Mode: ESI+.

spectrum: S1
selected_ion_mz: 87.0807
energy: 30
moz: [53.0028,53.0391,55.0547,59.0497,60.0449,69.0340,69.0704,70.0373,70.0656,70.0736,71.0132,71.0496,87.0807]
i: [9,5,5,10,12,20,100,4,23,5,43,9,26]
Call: Losses from the precursor: H2O to 69.0704. Fragments with one fitting formula: 71.0496 C4H7O+, 69.0704 C5H9+, 55.0547 C4H7+. No formula scored well. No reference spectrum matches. The spectrum may be mixed. tR 261 s.

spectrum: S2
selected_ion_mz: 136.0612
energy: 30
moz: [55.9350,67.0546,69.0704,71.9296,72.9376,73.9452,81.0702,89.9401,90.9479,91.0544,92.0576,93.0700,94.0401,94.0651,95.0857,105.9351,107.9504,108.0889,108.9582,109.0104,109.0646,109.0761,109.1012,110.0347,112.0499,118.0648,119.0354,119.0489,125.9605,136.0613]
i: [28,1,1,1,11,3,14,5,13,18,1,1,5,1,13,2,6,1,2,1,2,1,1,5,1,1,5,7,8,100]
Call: Ion formula probably C5H6N5+. Possibly formed in the source. The spectrum may be mixed. tR 262 s.

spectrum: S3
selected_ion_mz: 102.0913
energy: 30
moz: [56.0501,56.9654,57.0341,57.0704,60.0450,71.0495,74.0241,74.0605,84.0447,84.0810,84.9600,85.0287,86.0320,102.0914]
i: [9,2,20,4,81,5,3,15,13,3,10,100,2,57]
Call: Ion formula C5H12NO+; adduct and structure open. The spectrum may be mixed. tR 262 s.

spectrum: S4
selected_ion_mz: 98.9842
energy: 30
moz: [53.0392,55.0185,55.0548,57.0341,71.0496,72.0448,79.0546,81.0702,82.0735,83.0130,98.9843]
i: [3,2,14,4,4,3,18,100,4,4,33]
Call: No formula scored well. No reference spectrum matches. The spectrum may be mixed. tR 262 s.

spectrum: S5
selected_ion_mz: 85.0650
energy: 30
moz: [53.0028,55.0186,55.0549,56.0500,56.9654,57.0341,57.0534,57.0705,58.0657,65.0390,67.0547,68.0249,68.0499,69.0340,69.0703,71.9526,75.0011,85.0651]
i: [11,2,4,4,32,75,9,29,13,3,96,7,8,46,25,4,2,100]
label: [null,null,"C4H7+",null,null,"C3H5O+",null,"C4H9+",null,null,"C5H7+",null,null,"C4H5O+",null,null,null,"C5H9O+ (precursor)"]
Call: Ion formula probably C5H9O+. The spectrum may be mixed. tR 262 s.
Ranked candidates for C5H8O [M+H]+: Ethyl vinyl ketone, C=CC(=O)CC: 0.25; 2,3-dimethylcyclopropan-1-one, CC1C(=O)C1C: 0.09; 4-Penten-2-one, C=CCC(C)=O: 0.06; [(1S,3R)-2-bicyclo[1.1.0]butanyl]methanol, OCC1C2CC12: 0.06; 5-methyl-2,3-dihydrofuran, CC1=CCCO1: 0.04; something else: 0.50

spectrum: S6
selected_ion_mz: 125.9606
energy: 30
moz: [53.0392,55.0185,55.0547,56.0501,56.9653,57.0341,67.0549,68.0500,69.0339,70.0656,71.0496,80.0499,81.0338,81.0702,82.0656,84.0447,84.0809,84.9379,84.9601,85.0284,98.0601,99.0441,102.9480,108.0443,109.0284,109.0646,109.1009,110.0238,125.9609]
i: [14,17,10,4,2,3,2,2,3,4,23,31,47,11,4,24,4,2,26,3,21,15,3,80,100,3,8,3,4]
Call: No formula scored well. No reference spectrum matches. The spectrum may be mixed. tR 262 s.

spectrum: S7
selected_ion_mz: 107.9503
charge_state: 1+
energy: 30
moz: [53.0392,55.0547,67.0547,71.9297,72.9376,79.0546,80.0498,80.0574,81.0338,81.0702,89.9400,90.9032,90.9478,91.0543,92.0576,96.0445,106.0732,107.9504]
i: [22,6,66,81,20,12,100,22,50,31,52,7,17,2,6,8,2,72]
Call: Losses from the precursor: H2O to 89.9400, 2 H2O to 71.9297. No formula scored well. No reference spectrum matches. tR 262 s.

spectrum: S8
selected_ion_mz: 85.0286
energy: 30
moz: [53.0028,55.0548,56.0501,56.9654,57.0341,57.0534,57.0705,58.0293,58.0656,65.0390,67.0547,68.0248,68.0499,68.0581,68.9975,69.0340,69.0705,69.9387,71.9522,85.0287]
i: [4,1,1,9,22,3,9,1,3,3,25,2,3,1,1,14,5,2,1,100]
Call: Losses from the precursor: CO to 57.0341. Fragments with one fitting formula: 69.0340 C4H5O+. No formula scored well. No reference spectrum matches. The spectrum may be mixed. tR 263 s.

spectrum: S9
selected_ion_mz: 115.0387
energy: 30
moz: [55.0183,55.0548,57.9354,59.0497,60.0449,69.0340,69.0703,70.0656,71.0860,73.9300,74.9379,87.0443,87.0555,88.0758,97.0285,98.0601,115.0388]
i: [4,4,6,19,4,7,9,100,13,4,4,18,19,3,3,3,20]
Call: Fragments with one fitting formula: 87.0443 C4H7O2+, 69.0340 C4H5O+, 59.0497 C3H7O+. No formula scored well. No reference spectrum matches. The spectrum may be mixed. tR 263 s.

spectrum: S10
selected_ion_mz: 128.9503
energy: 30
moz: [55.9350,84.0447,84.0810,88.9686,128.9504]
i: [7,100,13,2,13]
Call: No formula scored well. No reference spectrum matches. The spectrum may be mixed. tR 263 s.

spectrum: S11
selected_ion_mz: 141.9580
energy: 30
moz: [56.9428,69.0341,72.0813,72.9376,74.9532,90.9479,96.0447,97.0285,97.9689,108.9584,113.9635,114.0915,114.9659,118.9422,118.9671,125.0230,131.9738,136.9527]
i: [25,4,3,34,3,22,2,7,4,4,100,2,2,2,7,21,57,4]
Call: Reads as inorganic or metal-containing ion. tR 264 s.

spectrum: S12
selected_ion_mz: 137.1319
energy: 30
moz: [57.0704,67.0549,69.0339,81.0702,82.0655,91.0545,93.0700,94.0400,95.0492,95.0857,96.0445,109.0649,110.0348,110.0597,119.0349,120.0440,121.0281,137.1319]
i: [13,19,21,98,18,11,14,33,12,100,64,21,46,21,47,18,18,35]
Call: Ion formula C10H17+; adduct and structure open. The spectrum may be mixed. tR 264 s.

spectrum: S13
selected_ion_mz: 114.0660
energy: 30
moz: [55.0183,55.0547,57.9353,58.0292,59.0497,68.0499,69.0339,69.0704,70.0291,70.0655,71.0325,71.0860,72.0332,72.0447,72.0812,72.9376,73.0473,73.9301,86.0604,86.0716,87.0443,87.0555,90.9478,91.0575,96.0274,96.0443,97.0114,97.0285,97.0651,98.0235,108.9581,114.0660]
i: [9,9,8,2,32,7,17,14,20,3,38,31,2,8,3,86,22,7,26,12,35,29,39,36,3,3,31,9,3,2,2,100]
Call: Ion formula probably C4H8N3O+. A better scan would help confirm this. The spectrum may be mixed. tR 264 s.

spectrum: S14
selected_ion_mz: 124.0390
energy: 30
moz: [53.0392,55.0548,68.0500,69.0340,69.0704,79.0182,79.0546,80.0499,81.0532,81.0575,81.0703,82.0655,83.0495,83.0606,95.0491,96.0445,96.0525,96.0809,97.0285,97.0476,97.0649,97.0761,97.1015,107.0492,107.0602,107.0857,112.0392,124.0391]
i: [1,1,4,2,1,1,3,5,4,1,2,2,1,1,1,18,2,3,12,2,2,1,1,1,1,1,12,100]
label: [null,null,"C4H6N+","C4H5O+",null,"C5H3O+",null,"C5H6N+",null,null,null,null,null,null,null,"C5H6NO+",null,null,"C5H5O2+",null,null,null,null,null,null,null,null,"C6H6NO2+ (precursor)"]
Call: Ion formula probably C6H6NO2+. tR 264 s.

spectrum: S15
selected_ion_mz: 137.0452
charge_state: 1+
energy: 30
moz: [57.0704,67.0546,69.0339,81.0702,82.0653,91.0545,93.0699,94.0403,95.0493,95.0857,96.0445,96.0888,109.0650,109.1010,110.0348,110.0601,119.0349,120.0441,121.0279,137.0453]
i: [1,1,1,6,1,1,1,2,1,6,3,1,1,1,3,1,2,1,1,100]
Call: Ion formula C5H5N4O+; adduct and structure open. The spectrum may be mixed. tR 265 s.

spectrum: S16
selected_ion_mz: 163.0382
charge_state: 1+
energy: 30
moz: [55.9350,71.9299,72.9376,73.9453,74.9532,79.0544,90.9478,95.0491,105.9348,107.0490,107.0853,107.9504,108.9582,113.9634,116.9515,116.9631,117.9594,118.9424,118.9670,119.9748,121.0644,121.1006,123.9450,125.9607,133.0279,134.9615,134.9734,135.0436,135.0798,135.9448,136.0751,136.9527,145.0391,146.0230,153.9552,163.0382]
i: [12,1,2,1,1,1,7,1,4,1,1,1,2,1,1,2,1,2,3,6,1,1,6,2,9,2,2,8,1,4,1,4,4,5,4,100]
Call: Ion formula C9H7O3+; adduct and structure open. tR 265 s.

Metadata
Species: Homo sapiens
Treatment: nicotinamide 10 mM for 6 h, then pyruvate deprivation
Method: positive mode, HSS T3 reversed phase
Material: colorectal cancer cells
Time: 72 h pyruvate deprivation
Strain: RKO
This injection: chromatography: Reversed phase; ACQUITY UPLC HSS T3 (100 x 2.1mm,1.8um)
Title: SIRT3 induces cell senescence via regulating deacetylation of SLC25A13 in colorectal cancer
